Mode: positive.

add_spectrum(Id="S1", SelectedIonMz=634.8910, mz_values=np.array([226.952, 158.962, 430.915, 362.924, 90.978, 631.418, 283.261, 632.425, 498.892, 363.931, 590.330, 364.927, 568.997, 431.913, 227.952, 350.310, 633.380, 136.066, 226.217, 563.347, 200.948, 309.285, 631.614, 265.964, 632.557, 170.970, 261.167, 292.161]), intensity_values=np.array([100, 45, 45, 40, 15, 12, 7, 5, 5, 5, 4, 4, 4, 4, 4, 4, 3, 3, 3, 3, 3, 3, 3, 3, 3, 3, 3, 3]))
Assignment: Likely inorganic or metal-containing ion. Estimated probability 0.80. Eluted at 613 s.

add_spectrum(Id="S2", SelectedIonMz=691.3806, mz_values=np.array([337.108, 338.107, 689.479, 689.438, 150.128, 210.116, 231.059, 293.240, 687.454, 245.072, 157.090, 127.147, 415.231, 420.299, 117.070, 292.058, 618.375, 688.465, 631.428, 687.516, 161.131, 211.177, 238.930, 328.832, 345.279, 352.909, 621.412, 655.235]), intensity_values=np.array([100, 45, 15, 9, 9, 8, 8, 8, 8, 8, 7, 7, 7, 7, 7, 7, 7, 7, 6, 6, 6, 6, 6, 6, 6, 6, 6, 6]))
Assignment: By mass alone: 150.128 C10H16N+, 127.147 C9H19+, 117.070 C9H9+. Eluted at 442 s.

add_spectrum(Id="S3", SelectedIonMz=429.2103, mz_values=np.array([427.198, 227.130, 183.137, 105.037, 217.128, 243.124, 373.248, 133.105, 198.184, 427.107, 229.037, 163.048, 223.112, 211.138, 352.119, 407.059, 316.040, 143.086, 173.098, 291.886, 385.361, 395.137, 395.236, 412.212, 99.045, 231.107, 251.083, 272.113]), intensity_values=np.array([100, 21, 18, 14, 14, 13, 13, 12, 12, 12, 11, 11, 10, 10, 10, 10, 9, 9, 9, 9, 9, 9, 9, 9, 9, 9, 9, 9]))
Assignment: By mass alone: 143.086 C11H11+, 99.045 C5H7O2+. Eluted at 221 s.

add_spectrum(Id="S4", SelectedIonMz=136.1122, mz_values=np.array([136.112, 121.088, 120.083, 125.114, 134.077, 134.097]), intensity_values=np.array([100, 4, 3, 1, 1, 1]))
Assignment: Ion formula C9H14N+; adduct and structure open. A better scan would help confirm this. Eluted at 592 s.

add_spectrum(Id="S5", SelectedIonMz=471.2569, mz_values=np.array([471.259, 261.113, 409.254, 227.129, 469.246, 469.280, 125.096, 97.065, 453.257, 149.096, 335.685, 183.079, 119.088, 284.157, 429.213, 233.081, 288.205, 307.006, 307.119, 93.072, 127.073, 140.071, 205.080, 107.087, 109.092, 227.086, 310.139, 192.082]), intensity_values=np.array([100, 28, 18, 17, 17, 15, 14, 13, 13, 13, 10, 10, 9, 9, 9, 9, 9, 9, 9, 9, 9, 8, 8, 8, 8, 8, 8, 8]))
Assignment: By mass alone: 140.071 C7H10NO2+, 125.096 C8H13O+, 97.065 C6H9O+. Eluted at 257 s.

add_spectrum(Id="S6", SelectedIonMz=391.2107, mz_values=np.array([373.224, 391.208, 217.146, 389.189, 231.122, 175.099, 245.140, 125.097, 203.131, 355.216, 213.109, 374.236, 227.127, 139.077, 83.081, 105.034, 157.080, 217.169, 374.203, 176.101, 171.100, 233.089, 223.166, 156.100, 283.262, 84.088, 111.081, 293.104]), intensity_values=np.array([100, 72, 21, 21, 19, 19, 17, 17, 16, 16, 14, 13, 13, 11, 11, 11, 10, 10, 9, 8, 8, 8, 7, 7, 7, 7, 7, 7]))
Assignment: By mass alone: 125.097 C8H13O+, 111.081 C7H11O+. Eluted at 226 s.

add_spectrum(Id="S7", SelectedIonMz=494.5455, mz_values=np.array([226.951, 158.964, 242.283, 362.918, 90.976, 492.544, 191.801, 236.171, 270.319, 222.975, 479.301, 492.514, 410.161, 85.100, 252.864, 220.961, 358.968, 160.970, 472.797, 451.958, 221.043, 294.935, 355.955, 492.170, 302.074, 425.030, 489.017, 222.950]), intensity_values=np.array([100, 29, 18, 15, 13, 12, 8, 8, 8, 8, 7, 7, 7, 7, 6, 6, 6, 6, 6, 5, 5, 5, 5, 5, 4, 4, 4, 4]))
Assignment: Likely inorganic or metal-containing ion. Estimated probability 0.65. Eluted at 643 s.

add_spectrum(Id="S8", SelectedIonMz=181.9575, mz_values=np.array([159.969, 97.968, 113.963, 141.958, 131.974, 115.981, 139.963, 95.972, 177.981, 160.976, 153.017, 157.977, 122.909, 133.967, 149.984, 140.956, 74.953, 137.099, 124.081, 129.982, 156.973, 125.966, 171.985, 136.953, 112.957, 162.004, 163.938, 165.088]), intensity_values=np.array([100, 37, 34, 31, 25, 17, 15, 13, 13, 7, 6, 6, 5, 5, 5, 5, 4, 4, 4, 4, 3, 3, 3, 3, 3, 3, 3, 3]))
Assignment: Likely inorganic or metal-containing ion. Estimated probability 0.80. Eluted at 682 s.

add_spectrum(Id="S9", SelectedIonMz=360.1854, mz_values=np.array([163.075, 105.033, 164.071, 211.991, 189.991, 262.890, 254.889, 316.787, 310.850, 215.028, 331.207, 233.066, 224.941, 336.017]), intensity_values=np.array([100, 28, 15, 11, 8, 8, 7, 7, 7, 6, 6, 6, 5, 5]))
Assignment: Ranked ion formulas (unconfirmed): C13H30NO10+, score 0.13. Eluted at 768 s.

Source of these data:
Species: Homo sapiens
MS platform: maXis
Sample metadata: material: feces
Data set: Danone fermentation study
Tags: fecal, fermentation, fermented foods
MassIVE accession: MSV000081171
